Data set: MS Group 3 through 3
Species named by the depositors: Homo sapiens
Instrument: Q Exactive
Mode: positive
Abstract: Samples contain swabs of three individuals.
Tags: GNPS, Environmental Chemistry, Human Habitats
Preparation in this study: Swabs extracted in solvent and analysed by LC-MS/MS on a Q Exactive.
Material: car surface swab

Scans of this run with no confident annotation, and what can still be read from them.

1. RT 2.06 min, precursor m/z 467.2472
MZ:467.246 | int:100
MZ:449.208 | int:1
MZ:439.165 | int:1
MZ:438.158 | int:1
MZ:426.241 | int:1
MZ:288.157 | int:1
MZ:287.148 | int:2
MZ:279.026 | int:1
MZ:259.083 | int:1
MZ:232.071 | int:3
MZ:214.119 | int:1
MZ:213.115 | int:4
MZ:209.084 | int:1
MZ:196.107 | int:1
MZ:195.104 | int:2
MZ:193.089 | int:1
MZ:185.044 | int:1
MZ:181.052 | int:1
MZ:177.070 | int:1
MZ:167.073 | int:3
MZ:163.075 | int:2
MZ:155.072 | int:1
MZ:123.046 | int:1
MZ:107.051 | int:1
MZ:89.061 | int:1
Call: Ion formula probably C19H40NaO11+. Another ion of the same compound would help confirm this.

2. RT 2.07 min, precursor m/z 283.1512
MZ:283.151 | int:100 | annotation:C13H24NaO5+ (precursor)
MZ:279.021 | int:5
MZ:266.144 | int:4
MZ:265.141 | int:23 | annotation:C13H22NaO4+
MZ:261.010 | int:1
MZ:247.133 | int:2
MZ:211.096 | int:2
MZ:209.117 | int:1 | annotation:C12H17O3+
MZ:207.101 | int:1
MZ:205.122 | int:1 | annotation:C13H17O2+
MZ:196.073 | int:2
MZ:193.086 | int:1
MZ:189.091 | int:1
MZ:168.078 | int:2
MZ:167.106 | int:1 | annotation:C10H15O2+
MZ:165.091 | int:1 | annotation:C10H13O2+
MZ:161.096 | int:1 | annotation:C11H13O+
MZ:161.060 | int:1
MZ:151.075 | int:1 | annotation:C9H11O2+
MZ:149.096 | int:1 | annotation:C10H13O+
MZ:139.076 | int:1 | annotation:C8H11O2+
MZ:137.096 | int:1
MZ:133.086 | int:2
MZ:125.060 | int:1 | annotation:C7H9O2+
MZ:123.081 | int:1 | annotation:C8H11O+
MZ:121.029 | int:1 | annotation:C7H5O2+
MZ:119.086 | int:1
MZ:111.081 | int:1 | annotation:C7H11O+
MZ:109.065 | int:2 | annotation:C7H9O+
MZ:107.086 | int:1 | annotation:C8H11+
MZ:99.044 | int:3 | annotation:C5H7O2+
MZ:97.065 | int:1 | annotation:C6H9O+
MZ:95.086 | int:1 | annotation:C7H11+
MZ:95.050 | int:2 | annotation:C6H7O+
MZ:93.070 | int:1 | annotation:C7H9+
MZ:89.060 | int:3 | annotation:C4H9O2+
Call: C13H24NaO5+; most likely C13H24O5 as [M+Na]+. No structure assigned. Estimated probability 0.84.

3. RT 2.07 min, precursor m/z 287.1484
MZ:287.152 | int:4 | annotation:C14H23O6+ (precursor)
MZ:253.107 | int:3
MZ:252.159 | int:3
MZ:225.148 | int:3
MZ:214.116 | int:7
MZ:213.112 | int:38 | annotation:C11H17O4+
MZ:211.096 | int:8 | annotation:C11H15O4+
MZ:207.141 | int:7
MZ:196.108 | int:6
MZ:195.102 | int:41 | annotation:C11H15O3+
MZ:193.086 | int:6 | annotation:C11H13O3+
MZ:181.086 | int:3
MZ:168.076 | int:11
MZ:167.070 | int:100 | annotation:C9H11O3+
MZ:164.079 | int:8
MZ:163.075 | int:52
MZ:163.039 | int:5
MZ:151.041 | int:3
MZ:149.096 | int:6 | annotation:C10H13O+
MZ:139.039 | int:6 | annotation:C7H7O3+
MZ:135.081 | int:16 | annotation:C9H11O+
MZ:135.044 | int:6 | annotation:C8H7O2+
MZ:125.060 | int:3
MZ:123.044 | int:16 | annotation:C7H7O2+
MZ:121.103 | int:2
MZ:114.092 | int:4
MZ:111.046 | int:2
MZ:109.065 | int:2
MZ:108.053 | int:3
MZ:107.049 | int:28 | annotation:C7H7O+
MZ:105.071 | int:2
MZ:103.056 | int:2
MZ:101.061 | int:2
MZ:99.045 | int:3
MZ:98.061 | int:3
MZ:95.050 | int:3
Call: C14H23O6+; most likely C14H22O6 as [M+H]+. No structure assigned. Estimated probability 0.88.
Candidates for C14H22O6 [M+H]+, with the chance of each: COc1cc(CCCO)cc(OC)c1OC(CO)CO (0.14); none of these (0.86)

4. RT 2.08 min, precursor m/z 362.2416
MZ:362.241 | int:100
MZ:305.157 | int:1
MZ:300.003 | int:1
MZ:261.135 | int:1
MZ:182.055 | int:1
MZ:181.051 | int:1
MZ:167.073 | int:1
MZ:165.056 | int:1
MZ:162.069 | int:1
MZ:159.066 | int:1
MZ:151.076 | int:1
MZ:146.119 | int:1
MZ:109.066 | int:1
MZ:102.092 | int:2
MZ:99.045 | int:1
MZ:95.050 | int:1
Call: Ion formula probably C18H33N3NaO3+. Another ion of the same compound would help confirm this.

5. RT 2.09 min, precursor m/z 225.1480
MZ:209.081 | int:20
MZ:207.141 | int:41
MZ:207.105 | int:12
MZ:207.065 | int:23
MZ:189.127 | int:14 | annotation:C13H17O+
MZ:181.049 | int:27
MZ:179.143 | int:12 | annotation:C12H19O+
MZ:177.055 | int:29
MZ:167.109 | int:15
MZ:167.070 | int:100 | annotation:C9H11O3+
MZ:165.130 | int:16
MZ:161.132 | int:23 | annotation:C12H17+
MZ:155.070 | int:30 | annotation:C8H11O3+
MZ:149.096 | int:47 | annotation:C10H13O+
MZ:149.060 | int:15
MZ:147.117 | int:14 | annotation:C11H15+
MZ:143.107 | int:13 | annotation:C8H15O2+
MZ:140.047 | int:12 | annotation:C7H8O3+•
MZ:139.077 | int:19
MZ:137.096 | int:18 | annotation:C9H13O+
MZ:135.080 | int:12 | annotation:C9H11O+
MZ:125.098 | int:16
MZ:123.081 | int:59 | annotation:C8H11O+
MZ:121.101 | int:36 | annotation:C9H13+
MZ:121.065 | int:18 | annotation:C8H9O+
MZ:119.086 | int:30 | annotation:C9H11+
MZ:111.081 | int:13 | annotation:C7H11O+
MZ:109.101 | int:13 | annotation:C8H13+
MZ:109.065 | int:24 | annotation:C7H9O+
MZ:107.086 | int:28 | annotation:C8H11+
MZ:105.070 | int:16 | annotation:C8H9+
MZ:99.044 | int:38 | annotation:C5H7O2+
MZ:97.065 | int:14 | annotation:C6H9O+
MZ:95.086 | int:34 | annotation:C7H11+
MZ:95.050 | int:29 | annotation:C6H7O+
MZ:93.070 | int:22 | annotation:C7H9+
Call: C13H21O3+; most likely C13H20O3 as [M+H]+. No structure assigned. Estimated probability 0.73.

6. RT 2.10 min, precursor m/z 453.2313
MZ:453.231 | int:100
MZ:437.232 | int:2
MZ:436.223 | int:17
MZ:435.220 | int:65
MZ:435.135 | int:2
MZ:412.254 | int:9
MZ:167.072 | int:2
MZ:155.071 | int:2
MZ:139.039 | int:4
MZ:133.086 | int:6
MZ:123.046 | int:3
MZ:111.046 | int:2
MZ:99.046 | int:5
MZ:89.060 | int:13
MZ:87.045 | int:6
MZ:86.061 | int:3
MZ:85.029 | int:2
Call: Mass differences fit H2O to 435.220. Small ions: 139.039 C7H7O3+, 89.060 C4H9O2+, 87.045 C4H7O2+.

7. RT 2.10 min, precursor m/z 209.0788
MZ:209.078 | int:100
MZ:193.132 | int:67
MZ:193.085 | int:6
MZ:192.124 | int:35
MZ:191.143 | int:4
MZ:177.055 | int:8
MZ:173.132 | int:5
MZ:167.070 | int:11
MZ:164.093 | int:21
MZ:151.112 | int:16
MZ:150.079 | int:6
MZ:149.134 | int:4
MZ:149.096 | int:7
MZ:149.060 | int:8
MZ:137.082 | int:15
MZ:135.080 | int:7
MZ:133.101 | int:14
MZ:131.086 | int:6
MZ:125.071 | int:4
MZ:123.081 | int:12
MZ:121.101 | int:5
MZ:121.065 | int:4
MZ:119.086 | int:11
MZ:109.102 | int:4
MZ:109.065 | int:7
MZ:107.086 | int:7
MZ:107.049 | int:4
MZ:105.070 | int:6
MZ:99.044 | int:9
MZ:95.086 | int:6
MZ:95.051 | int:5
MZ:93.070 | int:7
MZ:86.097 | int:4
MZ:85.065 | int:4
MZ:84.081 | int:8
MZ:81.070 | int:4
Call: Small ions: 123.081 C8H11O+, 109.102 C8H13+, 109.065 C7H9O+, 107.086 C8H11+, 99.044 C5H7O2+, 95.086 C7H11+, 93.070 C7H9+, 85.065 C5H9O+, 81.070 C6H9+.

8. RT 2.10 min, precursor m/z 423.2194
MZ:423.220 | int:93 | annotation:C17H36NaO10+ (precursor)
MZ:393.200 | int:2
MZ:392.197 | int:22
MZ:391.194 | int:100 | annotation:C16H32NaO9+
MZ:139.039 | int:5 | annotation:C7H7O3+
MZ:123.044 | int:4
Call: C17H36NaO10+; most likely C17H36O10 as [M+Na]+. No structure assigned. Another ion of the same compound would help confirm this. Estimated probability 0.72.

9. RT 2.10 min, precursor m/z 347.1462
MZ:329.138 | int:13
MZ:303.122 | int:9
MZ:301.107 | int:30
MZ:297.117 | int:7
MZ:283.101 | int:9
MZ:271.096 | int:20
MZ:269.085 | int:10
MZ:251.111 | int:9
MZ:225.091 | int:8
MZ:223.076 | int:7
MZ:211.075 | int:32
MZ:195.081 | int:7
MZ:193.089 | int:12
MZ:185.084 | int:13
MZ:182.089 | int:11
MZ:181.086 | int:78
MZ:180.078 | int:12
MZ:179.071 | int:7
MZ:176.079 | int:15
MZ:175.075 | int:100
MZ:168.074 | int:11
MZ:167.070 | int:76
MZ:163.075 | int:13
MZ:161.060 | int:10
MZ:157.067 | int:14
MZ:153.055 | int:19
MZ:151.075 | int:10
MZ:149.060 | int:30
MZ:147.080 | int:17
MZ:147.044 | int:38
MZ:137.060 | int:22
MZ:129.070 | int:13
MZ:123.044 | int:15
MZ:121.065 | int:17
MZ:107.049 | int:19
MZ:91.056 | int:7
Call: Small ions: 129.070 C10H9+, 123.044 C7H7O2+, 121.065 C8H9O+, 107.049 C7H7O+.

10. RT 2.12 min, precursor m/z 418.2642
MZ:351.201 | int:7 | annotation:C16H31O8+
MZ:266.102 | int:2
MZ:219.126 | int:3
MZ:177.112 | int:3
MZ:175.097 | int:12 | annotation:C8H15O4+
MZ:157.086 | int:3
MZ:133.086 | int:16
MZ:131.070 | int:20 | annotation:C6H11O3+
MZ:117.091 | int:3
MZ:113.060 | int:11 | annotation:C6H9O2+
MZ:103.039 | int:3
MZ:95.050 | int:4
MZ:89.060 | int:23 | annotation:C4H9O2+
MZ:88.049 | int:5
MZ:87.045 | int:100 | annotation:C4H7O2+
Call: [M+NH4]+ of C17H36O10; a weak lead is COC(O)COCCOCCOCCOCCOCCOCCOCCO or something close to it. Estimated probability 0.51.
Candidates for C17H36O10 [M+NH4]+, with the chance of each: COC(O)COCCOCCOCCOCCOCCOCCOCCO (0.17); none of these (0.83)

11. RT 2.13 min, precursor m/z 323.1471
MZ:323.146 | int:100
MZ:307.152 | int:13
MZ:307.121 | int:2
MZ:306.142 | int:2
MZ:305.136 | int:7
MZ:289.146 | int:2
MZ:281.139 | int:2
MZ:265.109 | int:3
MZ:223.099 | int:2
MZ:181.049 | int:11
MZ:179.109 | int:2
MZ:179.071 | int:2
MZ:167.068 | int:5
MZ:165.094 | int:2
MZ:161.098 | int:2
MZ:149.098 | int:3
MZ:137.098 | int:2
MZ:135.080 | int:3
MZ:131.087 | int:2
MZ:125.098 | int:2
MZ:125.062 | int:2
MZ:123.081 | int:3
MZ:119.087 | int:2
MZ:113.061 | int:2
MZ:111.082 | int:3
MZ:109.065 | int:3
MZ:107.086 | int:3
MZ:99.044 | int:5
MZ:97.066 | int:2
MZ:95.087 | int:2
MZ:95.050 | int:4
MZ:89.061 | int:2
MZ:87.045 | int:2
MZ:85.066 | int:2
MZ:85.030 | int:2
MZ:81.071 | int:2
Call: Ion formula probably C15H24NaO6+. A better scan would help confirm this.

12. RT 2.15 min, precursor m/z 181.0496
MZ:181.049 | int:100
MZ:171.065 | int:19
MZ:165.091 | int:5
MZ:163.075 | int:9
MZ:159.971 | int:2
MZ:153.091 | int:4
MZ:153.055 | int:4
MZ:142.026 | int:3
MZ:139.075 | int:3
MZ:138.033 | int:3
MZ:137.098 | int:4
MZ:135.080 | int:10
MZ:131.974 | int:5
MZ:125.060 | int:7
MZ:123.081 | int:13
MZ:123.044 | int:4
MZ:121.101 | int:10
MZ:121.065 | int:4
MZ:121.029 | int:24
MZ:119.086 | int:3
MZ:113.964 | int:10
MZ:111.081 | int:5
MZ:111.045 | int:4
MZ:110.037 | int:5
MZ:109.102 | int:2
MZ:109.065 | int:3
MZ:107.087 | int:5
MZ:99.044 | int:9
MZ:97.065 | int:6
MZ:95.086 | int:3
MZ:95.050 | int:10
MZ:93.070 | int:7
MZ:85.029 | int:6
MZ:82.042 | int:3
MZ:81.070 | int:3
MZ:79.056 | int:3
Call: The ion is C9H9O4+. May be an in-source fragment.

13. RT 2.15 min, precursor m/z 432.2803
MZ:416.257 | int:5
MZ:415.253 | int:19 | annotation:C18H39O10+
MZ:371.227 | int:2
MZ:221.138 | int:4
MZ:178.115 | int:2
MZ:177.112 | int:22 | annotation:C8H17O4+
MZ:134.089 | int:5
MZ:133.086 | int:72
MZ:131.070 | int:2
MZ:90.063 | int:5
MZ:89.060 | int:100 | annotation:C4H9O2+
MZ:87.045 | int:5 | annotation:C4H7O2+
Call: Likely Nonaethylene glycol, OCCOCCOCCOCCOCCOCCOCCOCCOCCO (C18H38O10, [M+NH4]+). Estimated probability 0.88.
Candidates for C18H38O10 [M+NH4]+, with the chance of each: Nonaethylene glycol, OCCOCCOCCOCCOCCOCCOCCOCCOCCO (0.88); none of these (0.12)

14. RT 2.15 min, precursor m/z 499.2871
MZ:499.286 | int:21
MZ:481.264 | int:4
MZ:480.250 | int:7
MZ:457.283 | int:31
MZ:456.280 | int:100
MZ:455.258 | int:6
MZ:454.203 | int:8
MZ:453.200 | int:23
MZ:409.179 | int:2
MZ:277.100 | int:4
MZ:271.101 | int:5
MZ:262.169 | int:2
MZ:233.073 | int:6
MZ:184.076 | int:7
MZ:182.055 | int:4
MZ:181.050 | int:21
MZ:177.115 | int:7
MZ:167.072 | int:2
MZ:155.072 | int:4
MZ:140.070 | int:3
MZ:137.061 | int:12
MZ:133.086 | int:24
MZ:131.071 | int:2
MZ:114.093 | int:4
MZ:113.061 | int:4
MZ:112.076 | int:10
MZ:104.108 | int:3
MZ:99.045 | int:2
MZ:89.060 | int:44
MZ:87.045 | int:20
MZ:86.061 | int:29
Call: Small ions: 112.076 C6H10NO+, 89.060 C4H9O2+, 87.045 C4H7O2+, 86.061 C4H8NO+.

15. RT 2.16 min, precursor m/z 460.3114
MZ:460.311 | int:16 | annotation:C20H46NO10+ (precursor)
MZ:416.257 | int:12
MZ:415.253 | int:41 | annotation:C18H39O10+
MZ:371.227 | int:4 | annotation:C16H35O9+
MZ:327.202 | int:4
MZ:283.174 | int:2
MZ:265.142 | int:5
MZ:221.138 | int:6 | annotation:C10H21O5+
MZ:178.116 | int:3
MZ:177.112 | int:30 | annotation:C8H17O4+
MZ:134.089 | int:7
MZ:133.086 | int:90
MZ:131.071 | int:3
MZ:90.064 | int:4
MZ:89.060 | int:100 | annotation:C4H9O2+
MZ:87.045 | int:6 | annotation:C4H7O2+
Call: [M+NH4]+ of C20H42O10; best candidate, uncertain: PEG-10EO, CCOCCOCCOCCOCCOCCOCCOCCOCCOCCO. Class: Organooxygen compounds. Estimated probability 0.55.
Candidates for C20H42O10 [M+NH4]+, with the chance of each: PEG-10EO, CCOCCOCCOCCOCCOCCOCCOCCOCCOCCO (0.55); none of these (0.45)

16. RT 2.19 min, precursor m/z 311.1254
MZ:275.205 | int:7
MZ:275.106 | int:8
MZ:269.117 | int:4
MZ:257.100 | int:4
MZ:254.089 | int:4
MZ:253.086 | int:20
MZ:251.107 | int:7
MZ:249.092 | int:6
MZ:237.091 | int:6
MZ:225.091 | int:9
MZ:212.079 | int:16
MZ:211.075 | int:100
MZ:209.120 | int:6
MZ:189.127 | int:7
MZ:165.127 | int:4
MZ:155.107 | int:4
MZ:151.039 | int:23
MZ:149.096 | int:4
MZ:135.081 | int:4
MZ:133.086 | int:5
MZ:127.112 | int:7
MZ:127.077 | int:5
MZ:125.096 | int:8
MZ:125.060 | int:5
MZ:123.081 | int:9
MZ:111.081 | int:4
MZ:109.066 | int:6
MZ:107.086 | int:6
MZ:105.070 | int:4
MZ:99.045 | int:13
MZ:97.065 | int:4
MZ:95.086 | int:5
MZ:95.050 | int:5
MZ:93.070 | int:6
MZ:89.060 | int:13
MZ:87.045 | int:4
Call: Small ions: 127.112 C8H15O+, 125.096 C8H13O+, 125.060 C7H9O2+, 123.081 C8H11O+, 107.086 C8H11+, 99.045 C5H7O2+, 93.070 C7H9+, 89.060 C4H9O2+. Ranked ion formulas (unconfirmed): C17H20NaO4+ (83% of fragment height).
